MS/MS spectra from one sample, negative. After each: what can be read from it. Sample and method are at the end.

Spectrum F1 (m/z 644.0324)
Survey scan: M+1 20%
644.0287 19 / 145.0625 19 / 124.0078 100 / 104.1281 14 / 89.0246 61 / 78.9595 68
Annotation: Unassigned. It comes off at 1.3 min. Collision energy 40.

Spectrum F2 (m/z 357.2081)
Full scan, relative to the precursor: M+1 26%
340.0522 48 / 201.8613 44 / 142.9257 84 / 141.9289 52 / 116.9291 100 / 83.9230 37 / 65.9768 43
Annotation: Best ion formula, uncertain: C22H29O4-. Much of the strong signal is not assigned to this ion. It comes off at 12.8 min. Collision energy 40.

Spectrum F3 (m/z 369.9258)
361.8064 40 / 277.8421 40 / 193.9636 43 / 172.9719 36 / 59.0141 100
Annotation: Likely inorganic or metal-containing ion. Estimated probability 0.65. The spectrum may be mixed. It comes off at 11.5 min. Collision energy 40.

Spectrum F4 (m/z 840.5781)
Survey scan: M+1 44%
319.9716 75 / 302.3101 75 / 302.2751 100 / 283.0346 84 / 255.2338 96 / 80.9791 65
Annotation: Best ion formula, uncertain: C46H83NO10P-. This scan alone may not settle the call. It comes off at 12.7 min. Collision energy 40.

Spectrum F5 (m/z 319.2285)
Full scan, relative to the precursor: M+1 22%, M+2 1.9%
319.2282 100 (C20H31O3- (precursor)) / 302.2795 2 / 301.2177 45 (C20H29O2-) / 275.2381 5 (C19H31O-) / 257.2288 27 (C19H29-) / 219.1394 37 (C14H19O2-) / 203.1810 5 (C15H23-) / 175.1494 28 (C13H19-) / 174.0246 3 / 149.1339 2 (C11H17-) / 142.9252 7 / 121.1026 9 (C9H13-) / 116.9289 5 / 113.0976 14 (C7H13O-) / 107.0872 3 (C8H11-) / 99.0816 4 (C6H11O-) / 59.0140 23 (C2H3O2-) / 57.0346 5 (C3H5O-)
Annotation: Tentatively the lipid FA 20:4;O (C20H32O3, [M-H]-). Estimated probability 0.67. It comes off at 13.5 min. Collision energy 40.

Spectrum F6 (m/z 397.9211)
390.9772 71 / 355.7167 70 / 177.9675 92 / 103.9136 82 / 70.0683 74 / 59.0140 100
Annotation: Likely inorganic or metal-containing ion. Estimated probability 0.65. It comes off at 2.1 min. Collision energy 40.

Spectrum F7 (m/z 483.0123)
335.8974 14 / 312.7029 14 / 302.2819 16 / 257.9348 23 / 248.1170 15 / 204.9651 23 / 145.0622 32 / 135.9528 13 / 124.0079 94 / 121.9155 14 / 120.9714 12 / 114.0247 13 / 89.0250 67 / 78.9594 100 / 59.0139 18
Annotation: Not annotated. The spectrum may be mixed. It comes off at 1.3 min. Collision energy 40.

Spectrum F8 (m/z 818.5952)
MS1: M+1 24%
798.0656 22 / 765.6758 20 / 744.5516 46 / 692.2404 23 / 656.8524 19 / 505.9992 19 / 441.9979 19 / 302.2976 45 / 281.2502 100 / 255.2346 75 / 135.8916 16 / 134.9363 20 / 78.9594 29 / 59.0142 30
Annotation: C44H85NO10P-; most likely C42H82NO8P as [M+CH3COO]-. No structure assigned. It comes off at 13.7 min. Collision energy 40.

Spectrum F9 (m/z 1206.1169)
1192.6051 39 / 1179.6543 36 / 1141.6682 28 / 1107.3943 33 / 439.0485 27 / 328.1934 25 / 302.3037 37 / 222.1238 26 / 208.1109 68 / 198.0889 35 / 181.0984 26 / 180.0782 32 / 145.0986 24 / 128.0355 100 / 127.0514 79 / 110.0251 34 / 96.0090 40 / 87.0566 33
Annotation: No confident match or formula. The spectrum may be mixed. It comes off at 12.3 min. Collision energy 40.

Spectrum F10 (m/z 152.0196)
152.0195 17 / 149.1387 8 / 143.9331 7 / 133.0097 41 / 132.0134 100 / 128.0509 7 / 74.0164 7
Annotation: Precursor loses HF to 132.0134. It comes off at 12.0 min. Collision energy 40.

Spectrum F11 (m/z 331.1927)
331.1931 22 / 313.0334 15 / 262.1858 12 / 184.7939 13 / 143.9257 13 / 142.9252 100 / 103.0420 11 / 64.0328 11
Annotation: Best ion formula, uncertain: C20H27O4-. Another ion of the same compound would help confirm this. Much of the strong signal is not assigned to this ion. The spectrum may be mixed. It comes off at 12.0 min. Collision energy 40.

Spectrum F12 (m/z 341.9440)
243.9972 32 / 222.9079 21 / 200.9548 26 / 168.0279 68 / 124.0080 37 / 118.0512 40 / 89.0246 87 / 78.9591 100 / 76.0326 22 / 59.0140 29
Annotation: No annotation. The spectrum may be mixed. It comes off at 1.3 min. Collision energy 40.

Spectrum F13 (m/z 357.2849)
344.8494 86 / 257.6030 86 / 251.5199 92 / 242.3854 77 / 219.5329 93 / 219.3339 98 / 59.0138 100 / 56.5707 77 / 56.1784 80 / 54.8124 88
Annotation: Composition C20H38NO4-; not identified further. What was isolated is the M+1 isotope of that ion. It comes off at 13.7 min. Collision energy 40.

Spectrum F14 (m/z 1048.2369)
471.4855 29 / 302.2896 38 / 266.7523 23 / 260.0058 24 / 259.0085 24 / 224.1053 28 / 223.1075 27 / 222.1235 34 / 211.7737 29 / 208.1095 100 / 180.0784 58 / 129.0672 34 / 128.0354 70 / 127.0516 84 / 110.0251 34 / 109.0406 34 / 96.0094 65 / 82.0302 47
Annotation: No confident match or formula. The spectrum may be mixed. It comes off at 12.3 min. Collision energy 40.

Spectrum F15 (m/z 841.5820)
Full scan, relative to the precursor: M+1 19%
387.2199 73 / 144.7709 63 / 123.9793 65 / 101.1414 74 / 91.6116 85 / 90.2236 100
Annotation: Best ion formula, uncertain: C46H83NO10P-. What was isolated is the M+1 isotope of that ion. It comes off at 12.8 min. Collision energy 40.

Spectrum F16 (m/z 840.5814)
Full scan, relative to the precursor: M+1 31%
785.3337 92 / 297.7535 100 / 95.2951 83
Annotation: Best ion formula, uncertain: C46H83NO10P-. This scan alone may not settle the call. Much of the strong signal is not assigned to this ion. It comes off at 12.7 min. Collision energy 40.

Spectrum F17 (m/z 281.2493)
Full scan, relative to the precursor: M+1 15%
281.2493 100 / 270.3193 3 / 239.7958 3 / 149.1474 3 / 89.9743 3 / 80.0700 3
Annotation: Composition C18H33O2-; not identified further. It comes off at 10.1 min. Collision energy 40.

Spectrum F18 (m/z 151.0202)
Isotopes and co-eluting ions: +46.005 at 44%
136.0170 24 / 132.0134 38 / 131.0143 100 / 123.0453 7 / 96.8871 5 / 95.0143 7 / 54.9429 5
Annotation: Precursor loses HF to 131.0143. It comes off at 12.3 min. Collision energy 40.

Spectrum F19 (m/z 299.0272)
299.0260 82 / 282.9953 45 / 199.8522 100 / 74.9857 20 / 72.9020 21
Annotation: Likely inorganic or metal-containing ion. Estimated probability 0.65. The spectrum may be mixed. It comes off at 11.2 min. Collision energy 40.

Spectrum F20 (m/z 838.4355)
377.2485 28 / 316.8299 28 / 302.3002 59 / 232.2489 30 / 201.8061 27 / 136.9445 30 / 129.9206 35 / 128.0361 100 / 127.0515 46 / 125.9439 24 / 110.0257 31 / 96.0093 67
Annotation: Unknown. The spectrum may be mixed. It comes off at 12.4 min. Collision energy 40.

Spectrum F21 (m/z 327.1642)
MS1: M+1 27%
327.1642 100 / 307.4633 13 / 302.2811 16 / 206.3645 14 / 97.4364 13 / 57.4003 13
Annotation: Composition C17H27O4S-; not identified further. This scan alone may not settle the call. It comes off at 13.8 min. Collision energy 40.

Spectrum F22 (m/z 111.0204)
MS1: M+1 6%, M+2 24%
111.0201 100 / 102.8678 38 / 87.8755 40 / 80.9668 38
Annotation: Best ion formula, uncertain: C4H3N2O2-. It comes off at 9.2 min. Collision energy 40.

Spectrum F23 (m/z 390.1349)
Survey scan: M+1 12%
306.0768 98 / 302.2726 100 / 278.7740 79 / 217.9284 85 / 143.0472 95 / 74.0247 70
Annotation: Best ion formula, uncertain: C15H24N3O7S-. Much of the strong signal is not assigned to this ion. It comes off at 5.8 min. Collision energy 40.

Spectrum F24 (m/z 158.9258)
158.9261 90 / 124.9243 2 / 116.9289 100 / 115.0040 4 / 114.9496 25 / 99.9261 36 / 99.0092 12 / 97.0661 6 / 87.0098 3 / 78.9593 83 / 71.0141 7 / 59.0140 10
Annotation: The ion at 78.9593 would be the monomer if this is a proton-bound dimer. Precursor loses HPO3 to 78.9593. The spectrum may be mixed. It comes off at 1.2 min. Collision energy 40.

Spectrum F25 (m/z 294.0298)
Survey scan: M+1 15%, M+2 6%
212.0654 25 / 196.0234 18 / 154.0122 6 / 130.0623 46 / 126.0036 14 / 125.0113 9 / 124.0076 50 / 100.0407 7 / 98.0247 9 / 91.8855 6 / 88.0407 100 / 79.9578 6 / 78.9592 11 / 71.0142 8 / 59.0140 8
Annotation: Not annotated. It comes off at 1.3 min. Collision energy 40.

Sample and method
Species: Mus musculus
Instrument: Thermo Q Exactive HF hybrid Orbitrap
Study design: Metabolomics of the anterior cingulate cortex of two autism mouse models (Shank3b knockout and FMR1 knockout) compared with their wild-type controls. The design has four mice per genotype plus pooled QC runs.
Material: anterior cingulate cortex
Genotype: wild type
Strain: FVB129 (wild-type control for FMR1)
This injection: chromatography: Reversed phase; Thermo Hypersil GOLD aQ (100 x 2.1mm,1.9um); treatment: WT
Project: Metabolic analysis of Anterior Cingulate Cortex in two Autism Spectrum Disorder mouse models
